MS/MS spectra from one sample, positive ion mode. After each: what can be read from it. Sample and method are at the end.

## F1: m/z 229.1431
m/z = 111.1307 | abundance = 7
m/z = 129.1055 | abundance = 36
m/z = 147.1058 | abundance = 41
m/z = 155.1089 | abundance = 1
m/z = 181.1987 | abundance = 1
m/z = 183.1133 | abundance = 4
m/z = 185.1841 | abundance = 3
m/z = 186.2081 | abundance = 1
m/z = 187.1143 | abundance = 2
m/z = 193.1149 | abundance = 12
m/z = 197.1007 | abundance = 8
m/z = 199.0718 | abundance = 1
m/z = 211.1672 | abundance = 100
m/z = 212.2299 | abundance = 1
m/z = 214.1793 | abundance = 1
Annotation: Best ion formula, uncertain: C12H21O4+. A better scan would help confirm this. Much of the strong signal is not assigned to this ion. Elutes at 9.8 min.

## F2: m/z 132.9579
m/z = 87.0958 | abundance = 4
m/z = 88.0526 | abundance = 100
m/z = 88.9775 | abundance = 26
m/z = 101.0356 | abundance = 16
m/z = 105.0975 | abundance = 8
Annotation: Reads as inorganic or metal-containing ion. A better scan would help confirm this. Elutes at 9.8 min.

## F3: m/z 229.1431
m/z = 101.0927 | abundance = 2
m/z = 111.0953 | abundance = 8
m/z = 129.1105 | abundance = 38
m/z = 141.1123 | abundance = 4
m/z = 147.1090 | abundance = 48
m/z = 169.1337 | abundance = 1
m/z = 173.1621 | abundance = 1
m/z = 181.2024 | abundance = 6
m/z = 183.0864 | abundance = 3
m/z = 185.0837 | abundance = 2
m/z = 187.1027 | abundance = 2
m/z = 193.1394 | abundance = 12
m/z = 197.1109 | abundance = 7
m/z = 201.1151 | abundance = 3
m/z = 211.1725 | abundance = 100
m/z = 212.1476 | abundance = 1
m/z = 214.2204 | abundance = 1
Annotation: Best ion formula, uncertain: C12H21O4+. A better scan would help confirm this. Much of the strong signal is not assigned to this ion. Elutes at 9.7 min.

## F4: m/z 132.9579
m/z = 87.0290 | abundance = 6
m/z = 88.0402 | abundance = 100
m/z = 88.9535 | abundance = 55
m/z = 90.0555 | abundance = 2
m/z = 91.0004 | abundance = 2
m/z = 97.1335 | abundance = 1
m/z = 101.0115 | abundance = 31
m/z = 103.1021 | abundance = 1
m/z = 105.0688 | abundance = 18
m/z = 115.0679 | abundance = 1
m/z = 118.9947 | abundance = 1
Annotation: Reads as inorganic or metal-containing ion. A better scan would help confirm this. Elutes at 9.8 min.

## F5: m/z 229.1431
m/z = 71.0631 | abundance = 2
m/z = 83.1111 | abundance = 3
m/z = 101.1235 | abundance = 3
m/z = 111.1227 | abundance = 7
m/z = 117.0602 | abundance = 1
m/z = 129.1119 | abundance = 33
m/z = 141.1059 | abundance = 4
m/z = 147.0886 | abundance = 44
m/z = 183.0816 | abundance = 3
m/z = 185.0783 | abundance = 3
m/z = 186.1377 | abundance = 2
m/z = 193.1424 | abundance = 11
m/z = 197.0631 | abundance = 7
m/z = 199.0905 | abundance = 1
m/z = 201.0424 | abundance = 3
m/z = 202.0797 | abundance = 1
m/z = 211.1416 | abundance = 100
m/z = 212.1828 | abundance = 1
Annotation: Best ion formula, uncertain: C12H21O4+. A better scan would help confirm this. Much of the strong signal is not assigned to this ion. Elutes at 9.8 min.

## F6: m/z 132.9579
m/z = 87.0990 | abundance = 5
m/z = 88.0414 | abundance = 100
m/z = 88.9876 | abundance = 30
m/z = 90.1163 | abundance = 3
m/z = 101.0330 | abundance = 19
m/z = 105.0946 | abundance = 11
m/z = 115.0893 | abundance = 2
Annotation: Reads as inorganic or metal-containing ion. A better scan would help confirm this. Elutes at 9.8 min.

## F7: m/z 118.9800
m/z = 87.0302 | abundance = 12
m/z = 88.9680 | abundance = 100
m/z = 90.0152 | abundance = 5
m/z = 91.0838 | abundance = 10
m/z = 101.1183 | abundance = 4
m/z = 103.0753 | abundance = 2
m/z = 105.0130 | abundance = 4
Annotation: Reads as inorganic or metal-containing ion. A better scan would help confirm this. Elutes at 9.8 min.

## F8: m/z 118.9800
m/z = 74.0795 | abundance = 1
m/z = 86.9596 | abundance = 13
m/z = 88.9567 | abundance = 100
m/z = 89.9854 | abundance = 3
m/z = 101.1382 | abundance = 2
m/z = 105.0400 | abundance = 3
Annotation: Reads as inorganic or metal-containing ion. A better scan would help confirm this. Elutes at 9.8 min.

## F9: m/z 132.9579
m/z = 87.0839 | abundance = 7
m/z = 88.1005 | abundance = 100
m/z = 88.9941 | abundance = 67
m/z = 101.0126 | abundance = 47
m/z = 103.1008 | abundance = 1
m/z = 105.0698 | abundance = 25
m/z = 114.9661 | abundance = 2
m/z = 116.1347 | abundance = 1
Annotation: Reads as inorganic or metal-containing ion. A better scan would help confirm this. Elutes at 9.8 min.

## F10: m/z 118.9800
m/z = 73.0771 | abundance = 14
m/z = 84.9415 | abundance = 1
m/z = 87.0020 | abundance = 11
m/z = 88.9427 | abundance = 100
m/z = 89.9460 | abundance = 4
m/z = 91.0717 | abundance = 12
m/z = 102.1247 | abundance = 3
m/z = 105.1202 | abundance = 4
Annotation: Reads as inorganic or metal-containing ion. A better scan would help confirm this. Elutes at 9.8 min.

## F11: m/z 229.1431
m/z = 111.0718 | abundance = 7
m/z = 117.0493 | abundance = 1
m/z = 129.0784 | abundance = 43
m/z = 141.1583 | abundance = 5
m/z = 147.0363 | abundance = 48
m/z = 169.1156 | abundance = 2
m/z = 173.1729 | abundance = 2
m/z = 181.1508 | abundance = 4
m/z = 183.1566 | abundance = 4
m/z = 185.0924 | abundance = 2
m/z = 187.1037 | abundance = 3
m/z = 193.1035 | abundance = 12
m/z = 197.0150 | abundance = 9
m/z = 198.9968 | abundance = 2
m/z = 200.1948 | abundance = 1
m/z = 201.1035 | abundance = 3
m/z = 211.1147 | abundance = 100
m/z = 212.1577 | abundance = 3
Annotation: The ion is C12H21O4+. A better scan would help confirm this. Much of the strong signal is not assigned to this ion. Elutes at 9.7 min.

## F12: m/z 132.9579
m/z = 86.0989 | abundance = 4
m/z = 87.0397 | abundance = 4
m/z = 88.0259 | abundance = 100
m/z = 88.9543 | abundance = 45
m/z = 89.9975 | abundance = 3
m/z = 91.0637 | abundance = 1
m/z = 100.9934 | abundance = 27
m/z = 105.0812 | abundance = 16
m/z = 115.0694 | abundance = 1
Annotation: Reads as inorganic or metal-containing ion. A better scan would help confirm this. Elutes at 9.8 min.

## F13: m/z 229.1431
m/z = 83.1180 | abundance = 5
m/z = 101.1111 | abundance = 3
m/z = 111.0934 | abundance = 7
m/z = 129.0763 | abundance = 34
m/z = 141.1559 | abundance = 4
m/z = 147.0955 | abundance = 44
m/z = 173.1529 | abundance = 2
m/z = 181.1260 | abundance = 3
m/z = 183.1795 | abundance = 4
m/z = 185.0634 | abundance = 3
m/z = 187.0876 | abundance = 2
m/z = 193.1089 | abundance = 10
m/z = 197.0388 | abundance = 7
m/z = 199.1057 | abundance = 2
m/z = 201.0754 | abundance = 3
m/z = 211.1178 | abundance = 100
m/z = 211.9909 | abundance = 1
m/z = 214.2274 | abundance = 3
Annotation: Best ion formula, uncertain: C12H21O4+. A better scan would help confirm this. Much of the strong signal is not assigned to this ion. Elutes at 9.8 min.

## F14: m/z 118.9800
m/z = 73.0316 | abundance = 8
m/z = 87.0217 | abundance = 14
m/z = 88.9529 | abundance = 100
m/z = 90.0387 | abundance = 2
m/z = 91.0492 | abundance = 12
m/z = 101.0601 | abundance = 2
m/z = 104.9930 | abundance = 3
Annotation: Reads as inorganic or metal-containing ion. A better scan would help confirm this. Elutes at 9.7 min.

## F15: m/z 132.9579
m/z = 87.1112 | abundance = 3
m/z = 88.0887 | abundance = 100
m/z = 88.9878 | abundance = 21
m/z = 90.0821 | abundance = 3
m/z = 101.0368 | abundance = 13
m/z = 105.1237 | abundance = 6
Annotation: Reads as inorganic or metal-containing ion. A better scan would help confirm this. Elutes at 9.7 min.

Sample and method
Organism: Homo sapiens
Mass spectrometer: LTQ Orbitrap Velos (Thermo Scientific)
Sample: material: maternal plasma
Title: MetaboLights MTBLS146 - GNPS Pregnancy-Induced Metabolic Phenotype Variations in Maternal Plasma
